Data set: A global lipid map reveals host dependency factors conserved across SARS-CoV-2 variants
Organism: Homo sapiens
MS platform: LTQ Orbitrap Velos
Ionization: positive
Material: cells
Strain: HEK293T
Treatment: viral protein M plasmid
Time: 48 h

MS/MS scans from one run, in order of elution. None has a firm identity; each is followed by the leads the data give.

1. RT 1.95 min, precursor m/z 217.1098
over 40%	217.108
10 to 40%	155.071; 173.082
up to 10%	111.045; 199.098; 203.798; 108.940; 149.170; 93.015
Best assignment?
Fragments with one fitting formula: 155.071 C8H11O3+.

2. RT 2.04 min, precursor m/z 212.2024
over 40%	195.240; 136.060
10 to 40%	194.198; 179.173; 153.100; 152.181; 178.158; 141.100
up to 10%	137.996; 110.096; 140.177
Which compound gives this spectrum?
Tentative composition C13H26NO+. This scan alone may not settle the call. Some main peaks are unassigned, so the spectrum may be mixed.

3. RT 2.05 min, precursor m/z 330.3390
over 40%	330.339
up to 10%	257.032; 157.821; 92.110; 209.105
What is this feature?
Tentative composition C20H44NO2+. This scan alone may not settle the call.

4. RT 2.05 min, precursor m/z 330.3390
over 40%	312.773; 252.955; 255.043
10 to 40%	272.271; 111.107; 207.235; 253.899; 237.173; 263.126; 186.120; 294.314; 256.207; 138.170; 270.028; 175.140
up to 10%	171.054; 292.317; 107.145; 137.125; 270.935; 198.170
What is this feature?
Tentative composition C20H44NO2+. This scan alone may not settle the call. Some main peaks are unassigned, so the spectrum may be mixed.

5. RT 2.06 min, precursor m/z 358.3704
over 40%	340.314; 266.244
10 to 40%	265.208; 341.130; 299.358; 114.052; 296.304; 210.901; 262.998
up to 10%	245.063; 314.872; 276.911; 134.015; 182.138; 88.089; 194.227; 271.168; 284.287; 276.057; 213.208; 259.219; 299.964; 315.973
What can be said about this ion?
Tentative composition C22H48NO2+. This scan alone may not settle the call. Some main peaks are unassigned, so the spectrum may be mixed.

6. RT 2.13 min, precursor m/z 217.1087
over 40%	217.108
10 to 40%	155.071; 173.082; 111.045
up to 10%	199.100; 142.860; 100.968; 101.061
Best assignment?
Tentative formulas, best first: C10H17O5+ (66% of fragment height). If right, neutral C10H16O5, [M+H]+. Assuming C10H17O5+: main product ions: 173.082 C8H13O4+, 155.071 C8H11O3+, 111.045 C6H7O2+, 101.061 C5H9O2+.

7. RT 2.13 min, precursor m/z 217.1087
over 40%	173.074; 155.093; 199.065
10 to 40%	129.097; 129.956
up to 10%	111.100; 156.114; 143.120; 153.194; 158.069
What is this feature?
No annotation.

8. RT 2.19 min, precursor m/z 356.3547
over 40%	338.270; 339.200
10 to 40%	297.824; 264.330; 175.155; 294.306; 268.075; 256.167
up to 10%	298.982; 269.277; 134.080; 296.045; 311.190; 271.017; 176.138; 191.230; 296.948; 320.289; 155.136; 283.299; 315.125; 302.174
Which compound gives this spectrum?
Tentative composition C22H46NO2+. This scan alone may not settle the call. Some main peaks are unassigned, so the spectrum may be mixed.

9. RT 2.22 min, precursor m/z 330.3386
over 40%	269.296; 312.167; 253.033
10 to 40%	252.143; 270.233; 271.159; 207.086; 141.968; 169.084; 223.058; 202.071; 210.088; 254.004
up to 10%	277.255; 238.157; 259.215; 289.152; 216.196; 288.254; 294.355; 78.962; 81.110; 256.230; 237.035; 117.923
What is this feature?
Tentative composition C20H44NO2+. Some main peaks are unassigned, so the spectrum may be mixed.

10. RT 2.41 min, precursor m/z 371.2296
over 40%	133.087 [C6H13O3+]
10 to 40%	177.113 [C8H17O4+]; 323.955; 268.265
up to 10%	185.848; 350.036; 314.220; 328.843; 113.071; 210.817
Which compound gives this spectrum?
Tentative composition C16H35O9+. Estimated probability 0.74.

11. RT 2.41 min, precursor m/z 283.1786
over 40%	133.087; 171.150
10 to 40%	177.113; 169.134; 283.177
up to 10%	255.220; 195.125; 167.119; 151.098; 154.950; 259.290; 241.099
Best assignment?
Fragments with one fitting formula: 171.150 C9H19N2O+, 169.134 C9H17N2O+, 133.087 C6H13O3+. Often a marker: 133.087 (polyethylene glycol unit); isomers are possible.

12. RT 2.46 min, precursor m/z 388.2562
over 40%	133.087 [C6H13O3+ (*CCOCCOCCO)]
10 to 40%	177.113 [C8H17O4+ (*CCOCCOCCOCCO)]; 371.230 [C16H35O9+ (loss of NH3)]; 159.083; 115.057
up to 10%	203.112; 221.140; 337.280; 327.203 [C14H31O8+ (*OCCOCCOCCOCCOCCOCCOCCO)]; 131.072 [C6H11O3+]; 329.323; 259.916; 272.202; 369.333; 175.101; 323.030; 132.894; 171.191
Which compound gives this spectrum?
[M+NH4]+ of C16H34O9, probably Octaethylene glycol, OCCOCCOCCOCCOCCOCCOCCOCCO. This scan alone may not settle the call. Estimated probability 0.72.
Possible structures for C16H34O9 [M+NH4]+ (probability): 72% Octaethylene glycol, OCCOCCOCCOCCOCCOCCOCCOCCO; 28% other

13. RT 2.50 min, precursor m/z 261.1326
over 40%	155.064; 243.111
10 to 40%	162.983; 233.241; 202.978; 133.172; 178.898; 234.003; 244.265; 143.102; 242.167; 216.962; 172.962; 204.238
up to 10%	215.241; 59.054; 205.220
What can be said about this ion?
Tentative composition C10H22NaO6+. This scan alone may not settle the call. Some main peaks are unassigned, so the spectrum may be mixed.

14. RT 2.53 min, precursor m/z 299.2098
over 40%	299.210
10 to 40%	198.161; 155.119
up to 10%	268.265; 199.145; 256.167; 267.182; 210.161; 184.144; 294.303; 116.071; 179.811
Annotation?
Tentative formulas, best first: C14H27N4O3+ (70% of fragment height). Fragments with one fitting formula: 155.119 C8H15N2O+.

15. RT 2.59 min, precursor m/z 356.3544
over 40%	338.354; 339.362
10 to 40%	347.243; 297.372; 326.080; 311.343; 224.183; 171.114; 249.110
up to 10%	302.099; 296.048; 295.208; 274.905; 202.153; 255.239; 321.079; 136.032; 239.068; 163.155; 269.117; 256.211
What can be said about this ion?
Tentative composition C22H46NO2+. Some main peaks are unassigned, so the spectrum may be mixed.

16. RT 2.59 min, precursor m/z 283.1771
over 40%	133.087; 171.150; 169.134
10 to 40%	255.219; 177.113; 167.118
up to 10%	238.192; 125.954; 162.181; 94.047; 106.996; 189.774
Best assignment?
[M+H]+ of C12H26O7, probably Hexaethylene glycol, OCCOCCOCCOCCOCCOCCO.
